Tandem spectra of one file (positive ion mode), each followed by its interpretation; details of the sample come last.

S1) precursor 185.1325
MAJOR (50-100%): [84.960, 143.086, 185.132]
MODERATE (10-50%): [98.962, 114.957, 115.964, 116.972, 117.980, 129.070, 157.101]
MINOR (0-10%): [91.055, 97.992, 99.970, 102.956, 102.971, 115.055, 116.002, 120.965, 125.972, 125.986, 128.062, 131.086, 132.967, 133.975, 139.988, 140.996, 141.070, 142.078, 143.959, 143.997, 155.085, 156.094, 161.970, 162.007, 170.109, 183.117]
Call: Tentative composition C14H17+. Possibly formed in the source. Retention time: 281 s.

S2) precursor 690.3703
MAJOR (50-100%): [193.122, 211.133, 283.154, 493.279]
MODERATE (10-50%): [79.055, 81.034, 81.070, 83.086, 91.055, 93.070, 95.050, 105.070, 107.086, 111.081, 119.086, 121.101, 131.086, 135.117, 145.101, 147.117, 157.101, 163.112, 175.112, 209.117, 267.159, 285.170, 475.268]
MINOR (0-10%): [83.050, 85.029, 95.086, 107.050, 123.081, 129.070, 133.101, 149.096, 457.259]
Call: A weak lead: MGDG 24:5;O4, C33H52O14, [M+NH4]+. Retention time: 264 s.
Annotated peaks: 493.279 C27H41O8+ (C6H15NO6 lost); 285.170 C15H25O5+; 283.154 C15H23O5+; 267.159 C15H23O4+; 211.133 C12H19O3+; 209.117 C12H17O3+; 193.122 C12H17O2+; 175.112 C12H15O+; 163.112 C11H15O+; 157.101 C12H13+; 149.096 C10H13O+; 147.117 C11H15+; 145.101 C11H13+; 135.117 C10H15+; 133.101 C10H13+; 131.086 C10H11+; 129.070 C10H9+; 123.081 C8H11O+; 121.101 C9H13+; 119.086 C9H11+; 111.081 C7H11O+; 107.086 C8H11+; 107.050 C7H7O+; 105.070 C8H9+; 95.086 C7H11+; 95.050 C6H7O+; 93.070 C7H9+; 91.055 C7H7+; 85.029 C4H5O2+; 83.086 C6H11+; 83.050 C5H7O+; 81.070 C6H9+; 81.034 C5H5O+; 79.055 C6H7+

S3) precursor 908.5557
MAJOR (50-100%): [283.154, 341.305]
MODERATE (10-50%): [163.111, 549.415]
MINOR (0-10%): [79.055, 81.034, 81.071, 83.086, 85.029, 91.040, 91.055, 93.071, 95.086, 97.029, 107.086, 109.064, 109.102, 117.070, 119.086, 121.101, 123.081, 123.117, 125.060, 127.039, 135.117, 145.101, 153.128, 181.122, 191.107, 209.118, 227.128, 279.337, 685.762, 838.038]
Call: C45H82NO17+; most likely C45H78O17 as [M+NH4]+. No structure assigned. Retention time: 495 s.
Annotated peaks: 549.415 C33H57O6+; 341.305 C21H41O3+; 283.154 C15H23O5+; 209.118 C12H17O3+; 163.111 C11H15O+; 145.101 C11H13+; 135.117 C10H15+; 121.101 C9H13+; 119.086 C9H11+; 109.102 C8H13+; 107.086 C8H11+; 97.029 C5H5O2+; 95.086 C7H11+; 93.071 C7H9+; 85.029 C4H5O2+; 81.071 C6H9+; 81.034 C5H5O+; 79.055 C6H7+

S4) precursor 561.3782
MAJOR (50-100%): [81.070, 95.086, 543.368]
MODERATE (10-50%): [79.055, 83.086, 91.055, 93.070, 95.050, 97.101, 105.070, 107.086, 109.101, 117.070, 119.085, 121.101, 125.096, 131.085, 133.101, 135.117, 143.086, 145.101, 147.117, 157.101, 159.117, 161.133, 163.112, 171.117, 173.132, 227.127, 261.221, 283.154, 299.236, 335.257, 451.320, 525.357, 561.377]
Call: C33H53O7+; most likely C33H52O7 as [M+H]+. No structure assigned. Retention time: 435 s.
Annotated peaks: 561.377 C33H53O7+ (precursor); 543.368 C33H51O6+ (H2O lost); 525.357 C33H49O5+ (2 H2O lost); 451.320 C30H43O3+ (C3H10O4 lost); 335.257 C21H35O3+; 283.154 C15H23O5+; 261.221 C18H29O+; 173.132 C13H17+; 171.117 C13H15+; 163.112 C11H15O+; 161.133 C12H17+; 159.117 C12H15+; 157.101 C12H13+; 147.117 C11H15+; 145.101 C11H13+; 143.086 C11H11+; 135.117 C10H15+; 133.101 C10H13+; 131.085 C10H11+; 125.096 C8H13O+; 121.101 C9H13+; 119.085 C9H11+; 117.070 C9H9+; 109.101 C8H13+; 107.086 C8H11+; 105.070 C8H9+; 97.101 C7H13+; 95.086 C7H11+; 95.050 C6H7O+; 93.070 C7H9+; 91.055 C7H7+; 83.086 C6H11+; 81.070 C6H9+; 79.055 C6H7+

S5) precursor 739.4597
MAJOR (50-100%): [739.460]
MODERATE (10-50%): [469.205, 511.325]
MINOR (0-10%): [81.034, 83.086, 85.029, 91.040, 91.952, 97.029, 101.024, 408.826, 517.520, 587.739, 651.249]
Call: Small ions: 97.029 C5H5O2+, 81.034 C5H5O+. Retention time: 505 s.

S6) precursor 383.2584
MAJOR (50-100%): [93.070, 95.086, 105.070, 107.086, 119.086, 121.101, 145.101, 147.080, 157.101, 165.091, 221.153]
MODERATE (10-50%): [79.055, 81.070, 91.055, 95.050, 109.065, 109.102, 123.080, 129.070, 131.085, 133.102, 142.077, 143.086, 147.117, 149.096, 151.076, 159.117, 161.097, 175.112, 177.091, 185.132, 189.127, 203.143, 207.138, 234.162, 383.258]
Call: C25H35O3+; most likely C25H34O3 as [M+H]+. No structure assigned. Retention time: 407 s.
Annotated peaks: 383.258 C25H35O3+ (precursor); 234.162 C15H22O2+•; 221.153 C14H21O2+ (C11H14O lost); 207.138 C13H19O2+ (C12H16O lost); 203.143 C14H19O+ (C11H16O2 lost); 189.127 C13H17O+ (C12H18O2 lost); 185.132 C14H17+ (C11H18O3 lost); 177.091 C11H13O2+; 175.112 C12H15O+; 165.091 C10H13O2+; 161.097 C11H13O+; 159.117 C12H15+; 157.101 C12H13+; 151.076 C9H11O2+; 149.096 C10H13O+; 147.117 C11H15+; 147.080 C10H11O+; 145.101 C11H13+; 143.086 C11H11+; 142.077 C11H10+•; 133.102 C10H13+; 131.085 C10H11+; 129.070 C10H9+; 123.080 C8H11O+; 121.101 C9H13+; 119.086 C9H11+; 109.102 C8H13+; 109.065 C7H9O+; 107.086 C8H11+; 105.070 C8H9+; 95.086 C7H11+; 95.050 C6H7O+; 93.070 C7H9+; 91.055 C7H7+; 81.070 C6H9+; 79.055 C6H7+
Candidates for C25H34O3 [M+H]+, with the chance of each: 0.25 5,6-epoxy-3-hydroxy-5,6-dihydro-12'-apo-beta-caroten-12'-al, CC(C=O)=CC=CC=C(C)C=CC=C(C)C=CC12OC1(C)CC(O)CC2(C)C; 0.04 CC(C=O)=CC=CC=C(C)C=CC=C(C)C=C=C1C(C)(C)CC(O)CC1(C)O; 0.03 CC(C=CC=C(C)C=CC1=C(C)C(=O)C(O)CC1(C)C)=CC=CC=C(C)CO (in silico); 0.68 other

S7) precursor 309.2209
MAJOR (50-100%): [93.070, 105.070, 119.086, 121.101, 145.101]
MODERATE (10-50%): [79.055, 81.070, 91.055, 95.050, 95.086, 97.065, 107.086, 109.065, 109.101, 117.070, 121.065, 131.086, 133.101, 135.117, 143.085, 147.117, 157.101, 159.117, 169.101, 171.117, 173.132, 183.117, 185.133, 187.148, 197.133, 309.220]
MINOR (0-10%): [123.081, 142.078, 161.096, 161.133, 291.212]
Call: The ion is C22H29O+. This scan alone may not settle the call. Retention time: 380 s.
Annotated peaks: 309.220 C22H29O+ (precursor); 291.212 C22H27+ (H2O lost); 197.133 C15H17+ (C7H12O lost); 187.148 C14H19+ (C8H10O lost); 185.133 C14H17+ (C8H12O lost); 183.117 C14H15+ (C8H14O lost); 173.132 C13H17+ (C9H12O lost); 171.117 C13H15+ (C9H14O lost); 169.101 C13H13+ (C9H16O lost); 161.133 C12H17+ (C10H12O lost); 161.096 C11H13O+ (C11H16 lost); 159.117 C12H15+ (C10H14O lost); 157.101 C12H13+ (C10H16O lost); 147.117 C11H15+ (C11H14O lost); 145.101 C11H13+ (C11H16O lost); 143.085 C11H11+ (C11H18O lost); 135.117 C10H15+ (C12H14O lost); 133.101 C10H13+ (C12H16O lost); 131.086 C10H11+ (C12H18O lost); 123.081 C8H11O+ (C14H18 lost); 121.101 C9H13+ (C13H16O lost); 121.065 C8H9O+ (C14H20 lost); 119.086 C9H11+ (C13H18O lost); 117.070 C9H9+ (C13H20O lost); 109.101 C8H13+; 109.065 C7H9O+; 107.086 C8H11+; 105.070 C8H9+; 97.065 C6H9O+; 95.086 C7H11+; 95.050 C6H7O+; 93.070 C7H9+; 91.055 C7H7+; 81.070 C6H9+; 79.055 C6H7+

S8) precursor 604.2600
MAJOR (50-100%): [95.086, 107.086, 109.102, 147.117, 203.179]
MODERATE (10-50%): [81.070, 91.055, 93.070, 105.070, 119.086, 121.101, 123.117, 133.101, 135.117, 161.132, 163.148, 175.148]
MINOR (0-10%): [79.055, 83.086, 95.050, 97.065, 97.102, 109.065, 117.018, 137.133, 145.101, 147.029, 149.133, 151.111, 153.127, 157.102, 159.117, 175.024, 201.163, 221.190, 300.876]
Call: C27H42NO14+; most likely C27H38O14 as [M+NH4]+. No structure assigned. Retention time: 277 s.
Annotated peaks: 221.190 C15H25O+; 203.179 C15H23+; 175.148 C13H19+; 175.024 C6H7O6+; 163.148 C12H19+; 161.132 C12H17+; 149.133 C11H17+; 147.117 C11H15+; 135.117 C10H15+; 133.101 C10H13+; 123.117 C9H15+; 121.101 C9H13+; 119.086 C9H11+; 109.102 C8H13+; 107.086 C8H11+; 105.070 C8H9+; 95.086 C7H11+; 93.070 C7H9+; 91.055 C7H7+; 81.070 C6H9+; 79.055 C6H7+

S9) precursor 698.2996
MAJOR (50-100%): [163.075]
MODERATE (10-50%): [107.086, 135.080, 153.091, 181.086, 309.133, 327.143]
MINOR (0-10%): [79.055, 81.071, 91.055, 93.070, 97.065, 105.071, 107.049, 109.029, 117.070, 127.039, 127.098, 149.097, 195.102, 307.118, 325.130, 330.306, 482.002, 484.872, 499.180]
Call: Tentative composition C33H48NO15+. Retention time: 284 s.
Annotated peaks: 327.143 C16H23O7+; 309.133 C16H21O6+; 307.118 C16H19O6+; 181.086 C10H13O3+; 163.075 C10H11O2+; 153.091 C9H13O2+; 135.080 C9H11O+; 107.086 C8H11+; 79.055 C6H7+

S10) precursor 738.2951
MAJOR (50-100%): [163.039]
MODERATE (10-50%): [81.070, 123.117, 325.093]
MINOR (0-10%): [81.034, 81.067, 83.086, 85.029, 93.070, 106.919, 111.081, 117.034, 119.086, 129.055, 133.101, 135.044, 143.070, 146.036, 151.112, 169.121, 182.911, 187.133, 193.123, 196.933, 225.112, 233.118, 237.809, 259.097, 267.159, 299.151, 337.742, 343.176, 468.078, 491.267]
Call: Candidate ion formulas, none certain: C35H48NO16+ (score 0.13, explains 85%). Small ions: 151.112 C10H15O+, 123.117 C9H15+, 81.070 C6H9+. Retention time: 255 s.

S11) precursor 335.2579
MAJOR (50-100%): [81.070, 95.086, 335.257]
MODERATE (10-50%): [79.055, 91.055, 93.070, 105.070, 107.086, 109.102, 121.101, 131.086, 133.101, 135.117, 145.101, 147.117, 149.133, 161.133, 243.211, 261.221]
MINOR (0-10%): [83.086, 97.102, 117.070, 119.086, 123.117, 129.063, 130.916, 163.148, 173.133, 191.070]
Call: A weak lead: MG 18:3, C21H36O4, [M+H-H2O]+. Retention time: 335 s.
Annotated peaks: 335.257 C21H35O3+ (precursor); 261.221 C18H29O+ (C3H6O2 lost); 243.211 C18H27+ (C3H8O3 lost); 173.133 C13H17+ (C8H18O3 lost); 163.148 C12H19+ (C9H16O3 lost); 161.133 C12H17+ (C9H18O3 lost); 149.133 C11H17+ (C10H18O3 lost); 147.117 C11H15+ (C10H20O3 lost); 145.101 C11H13+ (C10H22O3 lost); 135.117 C10H15+; 133.101 C10H13+; 131.086 C10H11+; 123.117 C9H15+; 121.101 C9H13+; 119.086 C9H11+; 117.070 C9H9+; 109.102 C8H13+; 107.086 C8H11+; 105.070 C8H9+; 97.102 C7H13+; 95.086 C7H11+; 93.070 C7H9+; 91.055 C7H7+; 83.086 C6H11+; 81.070 C6H9+; 79.055 C6H7+

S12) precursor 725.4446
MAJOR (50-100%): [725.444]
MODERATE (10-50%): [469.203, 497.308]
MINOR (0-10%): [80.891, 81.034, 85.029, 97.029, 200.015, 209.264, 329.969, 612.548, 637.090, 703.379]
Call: Tentative composition C37H66NaO12+. This scan alone may not settle the call. Retention time: 470 s.

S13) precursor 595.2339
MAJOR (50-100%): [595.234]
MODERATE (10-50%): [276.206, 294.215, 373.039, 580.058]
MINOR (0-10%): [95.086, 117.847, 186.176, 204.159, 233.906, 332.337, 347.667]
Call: The ion is C27H40NaO13+. This scan alone may not settle the call. Retention time: 264 s.

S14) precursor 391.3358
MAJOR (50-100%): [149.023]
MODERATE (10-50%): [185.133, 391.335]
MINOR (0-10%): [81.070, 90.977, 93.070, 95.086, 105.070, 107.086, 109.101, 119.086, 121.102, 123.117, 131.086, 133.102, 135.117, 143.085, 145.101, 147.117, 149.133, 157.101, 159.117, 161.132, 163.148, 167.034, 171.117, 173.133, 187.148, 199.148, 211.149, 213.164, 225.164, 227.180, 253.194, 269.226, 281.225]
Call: Small ions: 161.132 C12H17+, 147.117 C11H15+, 109.101 C8H13+, 105.070 C8H9+, 95.086 C7H11+, 93.070 C7H9+. Retention time: 461 s.

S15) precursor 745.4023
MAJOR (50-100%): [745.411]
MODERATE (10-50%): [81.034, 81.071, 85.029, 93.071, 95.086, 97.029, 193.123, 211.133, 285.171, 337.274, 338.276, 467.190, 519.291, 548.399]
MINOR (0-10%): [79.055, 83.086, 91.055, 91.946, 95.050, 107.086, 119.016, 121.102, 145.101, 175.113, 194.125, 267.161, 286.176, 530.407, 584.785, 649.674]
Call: Small ions: 145.101 C11H13+, 95.086 C7H11+. Retention time: 434 s.

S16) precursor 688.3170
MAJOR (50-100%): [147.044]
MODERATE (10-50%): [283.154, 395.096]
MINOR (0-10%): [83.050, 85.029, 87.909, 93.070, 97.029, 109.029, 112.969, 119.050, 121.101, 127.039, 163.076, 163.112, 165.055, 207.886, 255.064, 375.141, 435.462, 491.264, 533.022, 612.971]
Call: C32H50NO15+; most likely C32H46O15 as [M+NH4]+. No structure assigned. Retention time: 276 s.
Annotated peaks: 491.264 C27H39O8+ (C5H11NO7 lost); 283.154 C15H23O5+; 165.055 C9H9O3+; 163.112 C11H15O+; 147.044 C9H7O2+; 127.039 C6H7O3+; 109.029 C6H5O2+; 85.029 C4H5O2+

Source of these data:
Sample origin: Stachytarpheta cayennensis
MS platform: Q Exactive
Method: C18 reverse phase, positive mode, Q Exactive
Latitude and longitude as deposited: 21.63 N, 158.04 W
Material: plant
Extract: methanol-water (4:1)
Project: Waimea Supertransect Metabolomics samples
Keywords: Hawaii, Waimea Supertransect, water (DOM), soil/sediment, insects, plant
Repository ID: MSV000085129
